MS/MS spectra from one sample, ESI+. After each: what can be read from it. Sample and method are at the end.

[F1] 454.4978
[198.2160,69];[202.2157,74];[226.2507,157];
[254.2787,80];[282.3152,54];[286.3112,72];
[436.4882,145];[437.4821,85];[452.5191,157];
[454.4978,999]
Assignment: Ion formula C30H64NO+; adduct and structure open. A better scan would help confirm this. tR 10.4 min.

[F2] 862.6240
[264.2684,742] "C18H34N+";[265.2716,185];[502.5033,200];
[503.5009,130];[520.5083,999] "C34H66NO2+";[521.5118,694];
[522.5102,107];[538.5193,104] "C34H68NO3+";[675.6304,144] "C44H83O4+";
[844.6096,167] "C46H86NO12+ loss of H2O"
Assignment: A weak lead: Hex2Cer 34:1;O2, C46H87NO13, [M+H]+. tR 10.6 min.

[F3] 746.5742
[101.0693,97];[184.0729,999] "C5H15NO4P+";[185.0720,160];
[207.1725,95];[339.2929,118] "C24H37N+•";[341.3082,119] "C24H39N+•";
[603.5355,290] "C39H71O4+";[604.5380,187] "C39H72O4+•";[605.5469,300] "C39H73O4+";
[606.5566,212] "C35H77NO4P+"
Assignment: Ion formula C41H81NO8P+; adduct and structure open. Class: Glycerophospholipids. A better scan would help confirm this. tR 10.7 min.

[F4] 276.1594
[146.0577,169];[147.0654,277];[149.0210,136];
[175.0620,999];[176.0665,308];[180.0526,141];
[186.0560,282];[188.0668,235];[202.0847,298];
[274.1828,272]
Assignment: Ion C16H22NO3+, likely [M+H]+ of C16H21NO3; structure open. Much of the strong signal is not assigned to this ion. tR 10.8 min.

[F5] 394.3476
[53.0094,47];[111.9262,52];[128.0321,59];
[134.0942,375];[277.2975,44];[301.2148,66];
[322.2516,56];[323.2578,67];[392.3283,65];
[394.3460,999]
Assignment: Best ion formula, uncertain: C28H44N+. tR 10.8 min.

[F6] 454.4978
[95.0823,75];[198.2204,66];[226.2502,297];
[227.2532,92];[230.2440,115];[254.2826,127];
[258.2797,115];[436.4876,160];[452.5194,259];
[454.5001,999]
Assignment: Ion formula C30H64NO+; adduct and structure open. A better scan would help confirm this. tR 11.0 min.

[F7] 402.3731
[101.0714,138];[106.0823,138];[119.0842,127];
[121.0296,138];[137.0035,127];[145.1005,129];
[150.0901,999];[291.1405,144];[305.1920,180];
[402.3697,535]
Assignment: Best ion formula, uncertain: C27H48NO+. tR 11.0 min.

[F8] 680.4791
[495.2622,200] "C30H40O4P+";[495.3696,101];[496.2710,231] "C30H41O4P+•";
[551.3254,538] "C34H48O4P+";[552.3353,195] "C34H49O4P+•";[607.3913,999] "C38H56O4P+ loss of C4H11N";
[608.3924,228];[609.3933,113];[663.4483,459];
[664.4577,131] "C42H65O4P+•"
Assignment: Likely Tris(2,4-di-tert-butylphenyl)phosphate, CC(C)(C)c1ccc(OP(=O)(Oc2ccc(C(C)(C)C)cc2C(C)(C)C)Oc2ccc(C(C)(C)C)cc2C(C)(C)C)c(C(C)(C)C)c1 (C42H63O4P, [M+NH4]+). Class: Organic phosphoric acids and derivatives. tR 11.1 min.
Chance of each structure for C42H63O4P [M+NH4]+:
Tris(2,4-di-tert-butylphenyl)phosphate, CC(C)(C)c1ccc(OP(=O)(Oc2ccc(C(C)(C)C)cc2C(C)(C)C)Oc2ccc(C(C)(C)C)cc2C(C)(C)C)c(C(C)(C)C)c1 (0.79)
something else (0.21)

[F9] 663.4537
[119.0824,183];[227.2016,207];[439.2013,200] "C26H32O4P+";
[495.2657,999] "C30H40O4P+";[496.2693,231];[551.3259,513] "C34H48O4P+";
[552.3307,453];[607.3896,309] "C38H56O4P+ loss of C4H8";[608.3948,233] "C38H57O4P+•";
[663.4600,146] "C42H64O4P+ (precursor)"
Assignment: [M+H]+ of C42H63O4P; best candidate, uncertain: Tris(2,4-di-tert-butylphenyl)phosphate, CC(C)(C)c1ccc(OP(=O)(Oc2ccc(C(C)(C)C)cc2C(C)(C)C)Oc2ccc(C(C)(C)C)cc2C(C)(C)C)c(C(C)(C)C)c1. Class: Organic phosphoric acids and derivatives. tR 11.1 min.
Chance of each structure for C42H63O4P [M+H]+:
Tris(2,4-di-tert-butylphenyl)phosphate, CC(C)(C)c1ccc(OP(=O)(Oc2ccc(C(C)(C)C)cc2C(C)(C)C)Oc2ccc(C(C)(C)C)cc2C(C)(C)C)c(C(C)(C)C)c1 (0.55)
tris(2,6-ditert-butylphenyl) phosphate, CC(C)(C)c1cccc(C(C)(C)C)c1OP(=O)(Oc1c(C(C)(C)C)cccc1C(C)(C)C)Oc1c(C(C)(C)C)cccc1C(C)(C)C (0.06)
tris(2,5-ditert-butylphenyl) phosphate, CC(C)(C)c1ccc(C(C)(C)C)c(OP(=O)(Oc2cc(C(C)(C)C)ccc2C(C)(C)C)Oc2cc(C(C)(C)C)ccc2C(C)(C)C)c1 (0.04)
tris(2,3-ditert-butylphenyl) phosphate, CC(C)(C)c1cccc(OP(=O)(Oc2cccc(C(C)(C)C)c2C(C)(C)C)Oc2cccc(C(C)(C)C)c2C(C)(C)C)c1C(C)(C)C (0.03)
something else (0.32)

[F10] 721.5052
[184.0738,999] "C5H15NO4P+";[495.2615,381];[496.2720,201] "C30H41O4P+•";
[551.3288,460] "C34H48O4P+";[552.3283,203];[577.5226,193] "C40H67NO+•";
[607.3936,818];[663.4533,728] "C42H64O4P+ loss of C2H6N2";[664.4620,181] "C42H65O4P+•";
[685.4357,571]
Assignment: Best ion formula, uncertain: C44H70N2O4P+. Another ion of the same compound would help confirm this. tR 11.2 min.

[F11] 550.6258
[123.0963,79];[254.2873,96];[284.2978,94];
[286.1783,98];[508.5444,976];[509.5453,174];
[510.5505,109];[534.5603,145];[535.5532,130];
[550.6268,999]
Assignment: Best ion formula, uncertain: C38H80N+. A better scan would help confirm this. Much of the strong signal is not assigned to this ion. tR 11.4 min.

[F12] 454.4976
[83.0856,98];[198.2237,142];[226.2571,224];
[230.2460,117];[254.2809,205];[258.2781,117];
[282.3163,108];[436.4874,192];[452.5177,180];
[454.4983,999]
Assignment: Best ion formula, uncertain: C30H64NO+. tR 11.5 min.

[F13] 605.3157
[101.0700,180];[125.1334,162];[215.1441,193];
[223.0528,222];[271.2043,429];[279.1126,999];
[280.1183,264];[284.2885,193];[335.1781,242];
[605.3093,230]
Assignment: [M+H]+ of C33H50O6P2; best candidate, uncertain: Bis (2,4-di-tert-butylphenyl) pentaerythritol diphosphite, CC(C)(C)c1ccc(OP2OCC3(CO2)COP(Oc2ccc(C(C)(C)C)cc2C(C)(C)C)OC3)c(C(C)(C)C)c1. tR 11.5 min.

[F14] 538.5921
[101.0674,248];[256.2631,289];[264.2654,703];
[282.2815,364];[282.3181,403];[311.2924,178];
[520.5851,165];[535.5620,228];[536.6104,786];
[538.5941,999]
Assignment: Best ion formula, uncertain: C36H76NO+. A better scan would help confirm this. Much of the strong signal is not assigned to this ion. tR 11.7 min.

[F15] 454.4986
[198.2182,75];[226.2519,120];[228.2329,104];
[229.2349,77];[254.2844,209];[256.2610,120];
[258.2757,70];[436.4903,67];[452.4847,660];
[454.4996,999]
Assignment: Best ion formula, uncertain: C30H64NO+. tR 11.9 min.

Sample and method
Study organism: Pseudomonas aeruginosa group
MS platform: maXis
Sample: setting: pH 7.5; material: sputum culture in artificial CF medium; health: cystic fibrosis
Study: WinCF pH Experiments
Tags: cystic fibrosis
